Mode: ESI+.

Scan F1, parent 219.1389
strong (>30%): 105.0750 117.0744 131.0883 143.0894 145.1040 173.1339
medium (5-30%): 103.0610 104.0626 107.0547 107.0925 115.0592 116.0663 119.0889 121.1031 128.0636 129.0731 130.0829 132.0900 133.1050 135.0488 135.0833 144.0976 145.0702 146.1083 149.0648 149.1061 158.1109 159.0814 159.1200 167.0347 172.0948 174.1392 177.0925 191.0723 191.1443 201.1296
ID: Ion C14H19O2+, likely [M+H]+ of C14H18O2; structure open. Much of the strong signal is not assigned to this ion. Eluted at 231 s.

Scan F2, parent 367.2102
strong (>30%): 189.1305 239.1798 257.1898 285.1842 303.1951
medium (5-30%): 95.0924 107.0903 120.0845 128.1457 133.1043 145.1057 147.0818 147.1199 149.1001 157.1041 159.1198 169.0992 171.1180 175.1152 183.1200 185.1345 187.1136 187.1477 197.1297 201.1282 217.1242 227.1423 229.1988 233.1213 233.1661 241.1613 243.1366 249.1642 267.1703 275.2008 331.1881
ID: Composition C20H31O6+; not identified further. A better scan would help confirm this. Eluted at 234 s.

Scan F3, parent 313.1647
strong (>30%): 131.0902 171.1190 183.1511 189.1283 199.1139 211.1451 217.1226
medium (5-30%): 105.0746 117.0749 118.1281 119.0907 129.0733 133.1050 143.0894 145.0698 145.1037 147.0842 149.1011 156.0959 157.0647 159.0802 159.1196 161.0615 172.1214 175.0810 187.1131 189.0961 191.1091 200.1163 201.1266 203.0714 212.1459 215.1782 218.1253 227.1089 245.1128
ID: Ion C16H25O6+, likely [M+H]+ of C16H24O6; structure open. Much of the strong signal is not assigned to this ion. Eluted at 237 s.

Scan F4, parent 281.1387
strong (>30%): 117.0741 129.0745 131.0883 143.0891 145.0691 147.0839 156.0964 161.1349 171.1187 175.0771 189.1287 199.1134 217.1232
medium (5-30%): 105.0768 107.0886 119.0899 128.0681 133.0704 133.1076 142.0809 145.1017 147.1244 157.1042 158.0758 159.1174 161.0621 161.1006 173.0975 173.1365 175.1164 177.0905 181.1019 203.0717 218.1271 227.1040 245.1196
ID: Losses from the precursor: 2 H2O to 245.1196, CH2O2 + H2O to 217.1232. Small ions: 171.1187 C13H15+, 159.1174 C12H15+, 147.1244 C5H15N4O+, 145.1017 C11H13+. Formula candidates: C15H21O5+ (45% of fragment height). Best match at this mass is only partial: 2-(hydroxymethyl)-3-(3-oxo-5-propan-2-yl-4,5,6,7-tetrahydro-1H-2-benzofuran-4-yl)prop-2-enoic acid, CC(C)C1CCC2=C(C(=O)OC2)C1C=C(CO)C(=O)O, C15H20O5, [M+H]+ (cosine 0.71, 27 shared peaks). Eluted at 237 s.

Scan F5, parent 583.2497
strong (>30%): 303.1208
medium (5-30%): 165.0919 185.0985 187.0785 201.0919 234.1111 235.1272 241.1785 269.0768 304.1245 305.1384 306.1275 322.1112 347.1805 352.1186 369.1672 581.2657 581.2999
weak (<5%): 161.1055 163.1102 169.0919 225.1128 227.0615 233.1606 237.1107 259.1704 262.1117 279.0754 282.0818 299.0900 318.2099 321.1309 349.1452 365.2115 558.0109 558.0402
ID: Ion formula probably C30H40NaO10+. Estimated probability 0.83. Eluted at 239 s.
Fragment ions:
  163.1102: C9H16NaO+
  165.0919: C10H13O2+
  201.0919: C13H13O2+
  225.1128: C12H17O4+
  237.1107: C11H18NaO4+
  241.1785: C12H26NaO3+
  299.0900: C15H16NaO5+
  303.1208: C15H20NaO5+
  321.1309: C15H22NaO6+
  347.1805: C27H23+
  369.1672: C20H26NaO5+

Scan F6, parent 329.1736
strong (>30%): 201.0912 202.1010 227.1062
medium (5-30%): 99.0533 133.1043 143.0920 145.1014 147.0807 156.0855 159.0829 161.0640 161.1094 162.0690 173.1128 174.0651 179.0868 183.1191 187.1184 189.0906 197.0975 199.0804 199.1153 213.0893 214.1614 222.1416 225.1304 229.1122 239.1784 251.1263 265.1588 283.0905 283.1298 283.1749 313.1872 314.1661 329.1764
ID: Ion C20H25O4+, likely [M+H]+ of C20H24O4; structure open. Eluted at 240 s.

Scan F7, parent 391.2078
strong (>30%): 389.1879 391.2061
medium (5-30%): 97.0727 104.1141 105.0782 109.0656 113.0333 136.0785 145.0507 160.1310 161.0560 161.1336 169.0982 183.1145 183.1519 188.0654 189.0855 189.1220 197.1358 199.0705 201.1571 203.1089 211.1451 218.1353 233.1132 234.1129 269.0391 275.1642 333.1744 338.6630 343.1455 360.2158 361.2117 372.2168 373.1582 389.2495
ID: Losses from the precursor: C6H12O6 to 211.1451. Small ions: 161.1336 C12H17+. Formula: undetermined. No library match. Eluted at 242 s.

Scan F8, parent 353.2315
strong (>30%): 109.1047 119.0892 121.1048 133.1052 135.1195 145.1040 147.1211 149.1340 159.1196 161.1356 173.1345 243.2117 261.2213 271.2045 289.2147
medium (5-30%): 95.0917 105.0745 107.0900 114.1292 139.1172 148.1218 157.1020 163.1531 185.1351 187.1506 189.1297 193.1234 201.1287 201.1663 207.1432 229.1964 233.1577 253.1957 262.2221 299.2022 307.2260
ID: Ion formula probably C20H33O5+. A better scan would help confirm this. Much of the strong signal is not assigned to this ion. Eluted at 245 s.

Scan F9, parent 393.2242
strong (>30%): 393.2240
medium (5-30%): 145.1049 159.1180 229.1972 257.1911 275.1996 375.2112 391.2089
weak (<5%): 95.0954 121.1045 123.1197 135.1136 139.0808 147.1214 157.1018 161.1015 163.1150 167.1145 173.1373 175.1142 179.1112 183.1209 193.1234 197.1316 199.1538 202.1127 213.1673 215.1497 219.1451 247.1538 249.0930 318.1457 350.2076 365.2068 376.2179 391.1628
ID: Ion formula probably C20H34NaO6+. A better scan would help confirm this. Eluted at 245 s.

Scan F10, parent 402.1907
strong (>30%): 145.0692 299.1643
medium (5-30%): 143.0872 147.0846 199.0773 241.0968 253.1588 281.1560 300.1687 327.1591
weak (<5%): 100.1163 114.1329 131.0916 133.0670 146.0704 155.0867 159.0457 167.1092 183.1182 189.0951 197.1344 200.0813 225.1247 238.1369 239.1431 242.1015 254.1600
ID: Ion formula probably C22H28NO6+. Estimated probability 0.82. Eluted at 248 s.
Fragment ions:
  143.0872: C11H11+
  199.0773: C13H11O2+
  253.1588: C18H21O+
  281.1560: C19H21O2+
  299.1643: C19H23O3+
  327.1591: C20H23O4+ (loss of C2H5NO2)

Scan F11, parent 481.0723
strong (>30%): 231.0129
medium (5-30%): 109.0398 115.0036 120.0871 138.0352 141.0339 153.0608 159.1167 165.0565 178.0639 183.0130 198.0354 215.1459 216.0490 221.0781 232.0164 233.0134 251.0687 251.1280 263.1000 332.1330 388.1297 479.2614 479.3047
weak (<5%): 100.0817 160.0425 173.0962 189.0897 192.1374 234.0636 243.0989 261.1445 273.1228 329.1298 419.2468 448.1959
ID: Ion C20H21N2O8S2+, likely [M+H]+ of C20H20N2O8S2; structure open. A better scan would help confirm this. Estimated probability 0.76. Eluted at 248 s.
Possible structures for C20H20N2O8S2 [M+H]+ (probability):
  Gliovirin, COc1ccc(C2SSC34CC56OC5C=CC(O)C6ON3C(=O)C2NC4=O)c(O)c1OC: 0.13
  COc1ccc(C2SC3NC(=O)C4(CC56OC5C=CC(O)C6ON4C3=O)S2)c(O)c1OC: 0.04
  not listed: 0.83
Fragment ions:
  109.0398: C5H5N2O+
  115.0036: C4H3O4+
  159.1167: C12H15+
  160.0425: C6H10NO2S+
  165.0565: C9H9O3+
  173.0962: C12H13O+
  178.0639: C10H10O3+•
  183.0130: C8H7O3S+
  216.0490: C12H10NOS+
  233.0134: C8H9O6S+

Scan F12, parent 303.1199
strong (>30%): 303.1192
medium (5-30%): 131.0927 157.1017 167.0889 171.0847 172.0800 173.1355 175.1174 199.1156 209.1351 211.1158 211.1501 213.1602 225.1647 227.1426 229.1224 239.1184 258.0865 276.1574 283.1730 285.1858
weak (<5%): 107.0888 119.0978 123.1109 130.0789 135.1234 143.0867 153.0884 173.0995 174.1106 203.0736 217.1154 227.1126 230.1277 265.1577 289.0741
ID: Losses from the precursor: C2H2O3 to 229.1224. Small ions: 157.1017 C12H13+, 143.0867 C11H11+. Formula: undetermined. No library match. Eluted at 252 s.

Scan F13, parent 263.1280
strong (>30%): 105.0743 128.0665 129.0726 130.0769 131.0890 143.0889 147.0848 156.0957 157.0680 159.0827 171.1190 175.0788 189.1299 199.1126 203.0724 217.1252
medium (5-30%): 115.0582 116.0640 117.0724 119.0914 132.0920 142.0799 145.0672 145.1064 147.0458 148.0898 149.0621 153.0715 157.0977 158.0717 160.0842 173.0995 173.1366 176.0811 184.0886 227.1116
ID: Losses from the precursor: CH2O2 to 217.1252, CH2O2 + H2O to 199.1126, C2H2O3 to 189.1299, C6H10O4 to 117.0724. Formula: undetermined. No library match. Eluted at 252 s.

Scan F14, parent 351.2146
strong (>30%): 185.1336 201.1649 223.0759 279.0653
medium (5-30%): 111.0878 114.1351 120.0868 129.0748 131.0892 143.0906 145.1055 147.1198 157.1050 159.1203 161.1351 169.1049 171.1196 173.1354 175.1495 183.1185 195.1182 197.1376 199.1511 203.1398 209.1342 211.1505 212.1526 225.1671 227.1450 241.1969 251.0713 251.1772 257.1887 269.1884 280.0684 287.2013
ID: Ion formula probably C20H31O5+. Much of the strong signal is not assigned to this ion. Eluted at 254 s.

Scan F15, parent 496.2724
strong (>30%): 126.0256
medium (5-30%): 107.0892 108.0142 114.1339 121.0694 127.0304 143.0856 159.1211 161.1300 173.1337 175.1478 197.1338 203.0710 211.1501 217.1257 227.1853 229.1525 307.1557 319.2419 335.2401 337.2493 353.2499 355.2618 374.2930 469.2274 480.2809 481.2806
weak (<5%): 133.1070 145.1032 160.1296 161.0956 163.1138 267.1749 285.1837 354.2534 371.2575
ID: Composition C26H42NO6S+; not identified further. Much of the strong signal is not assigned to this ion. Eluted at 254 s.

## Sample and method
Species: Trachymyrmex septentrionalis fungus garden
Acquired on: maXis
Run details: extract: dichloromethane:methanol 2:1; treatment: Trichoderma sp. JKS1884; time: day 4; material: fungus garden
Study: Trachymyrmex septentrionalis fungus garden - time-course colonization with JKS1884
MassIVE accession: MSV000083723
